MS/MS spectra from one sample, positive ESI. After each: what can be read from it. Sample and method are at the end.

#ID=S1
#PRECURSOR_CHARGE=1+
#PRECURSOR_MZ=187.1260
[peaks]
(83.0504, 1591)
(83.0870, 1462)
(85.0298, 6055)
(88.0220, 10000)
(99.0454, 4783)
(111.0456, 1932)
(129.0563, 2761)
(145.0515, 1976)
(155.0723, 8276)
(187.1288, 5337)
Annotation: Reads as inorganic or metal-containing ion. A better scan would help confirm this. Confidence 0.77. tR 0.1 min.

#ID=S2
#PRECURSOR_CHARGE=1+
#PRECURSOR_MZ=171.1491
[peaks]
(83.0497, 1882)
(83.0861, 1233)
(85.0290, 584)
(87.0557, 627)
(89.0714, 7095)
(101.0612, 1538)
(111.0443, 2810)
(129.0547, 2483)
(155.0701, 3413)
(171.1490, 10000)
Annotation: Tentative composition C9H19N2O+. tR 0.1 min.

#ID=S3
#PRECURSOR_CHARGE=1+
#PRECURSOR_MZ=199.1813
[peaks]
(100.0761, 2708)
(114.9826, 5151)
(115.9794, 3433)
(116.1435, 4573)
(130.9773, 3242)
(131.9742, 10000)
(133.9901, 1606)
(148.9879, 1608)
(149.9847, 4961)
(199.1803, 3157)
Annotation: Reads as inorganic or metal-containing ion. A better scan would help confirm this. Confidence 0.78. tR 0.2 min.

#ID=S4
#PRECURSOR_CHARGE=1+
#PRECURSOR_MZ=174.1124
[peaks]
(83.0497, 1727) <C5H7O+ loss of C3H9NO2>
(87.0445, 3452) <C4H7O2+ loss of C4H9NO>
(88.0229, 892)
(101.0600, 2068) <C5H9O2+ loss of C3H7NO>
(111.0456, 3235) <C6H7O2+ loss of C2H9NO>
(114.0915, 4875) <C6H12NO+ loss of C2H4O2>
(129.0546, 2996) <C6H9O3+ loss of C2H7N>
(155.0702, 3914)
(169.0368, 1348)
(174.1124, 10000) <precursor>
Annotation: Likely formula C8H15NO3 ([M+H]+, ion C8H16NO3+). Confidence 0.80. tR 0.1 min.

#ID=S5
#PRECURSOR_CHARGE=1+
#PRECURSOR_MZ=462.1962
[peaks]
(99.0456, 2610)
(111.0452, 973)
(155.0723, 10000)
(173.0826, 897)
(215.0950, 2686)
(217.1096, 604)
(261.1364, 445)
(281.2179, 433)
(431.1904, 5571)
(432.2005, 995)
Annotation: Candidate ion formulas, none certain: C20H32NO11+, score 0.33. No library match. tR 0.1 min.

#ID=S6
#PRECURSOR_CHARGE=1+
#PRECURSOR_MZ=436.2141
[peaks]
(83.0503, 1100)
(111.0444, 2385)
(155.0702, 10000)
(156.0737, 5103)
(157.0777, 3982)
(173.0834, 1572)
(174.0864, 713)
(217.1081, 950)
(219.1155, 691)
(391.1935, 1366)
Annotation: Likely magnesium adduct ion: MgC16H34N3O9+. Confidence 0.76. tR 0.1 min.

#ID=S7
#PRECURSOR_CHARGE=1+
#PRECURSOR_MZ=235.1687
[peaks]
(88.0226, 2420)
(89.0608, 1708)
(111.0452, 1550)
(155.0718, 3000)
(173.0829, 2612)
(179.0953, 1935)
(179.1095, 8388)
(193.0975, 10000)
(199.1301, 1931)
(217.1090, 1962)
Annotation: Tentative composition C15H23O2+. A better scan would help confirm this. tR 0.1 min.

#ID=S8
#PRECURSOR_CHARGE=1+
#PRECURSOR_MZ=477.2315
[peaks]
(83.0501, 756) <C5H7O+>
(111.0451, 786) <C6H7O2+>
(127.0760, 680) <C7H11O2+>
(129.0556, 609) <C6H9O3+>
(150.1343, 535)
(155.0723, 10000) <C8H11O3+>
(173.0834, 2959) <C8H13O4+>
(217.1102, 2944) <C10H17O5+>
(329.9783, 473)
(389.1867, 715)
Annotation: Likely formula C22H36O11 ([M+H]+, ion C22H37O11+). Confidence 0.77. tR 0.1 min.
Structure candidates for C22H36O11 [M+H]+, most likely first: 20% O=C1CCCCC(=O)OCCOCCOC(=O)CCCCC(=O)OCCOCCOCCO1 (in silico) | 80% other

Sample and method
Source: Homo sapiens
Mass spectrometer: Q Exactive
Preparation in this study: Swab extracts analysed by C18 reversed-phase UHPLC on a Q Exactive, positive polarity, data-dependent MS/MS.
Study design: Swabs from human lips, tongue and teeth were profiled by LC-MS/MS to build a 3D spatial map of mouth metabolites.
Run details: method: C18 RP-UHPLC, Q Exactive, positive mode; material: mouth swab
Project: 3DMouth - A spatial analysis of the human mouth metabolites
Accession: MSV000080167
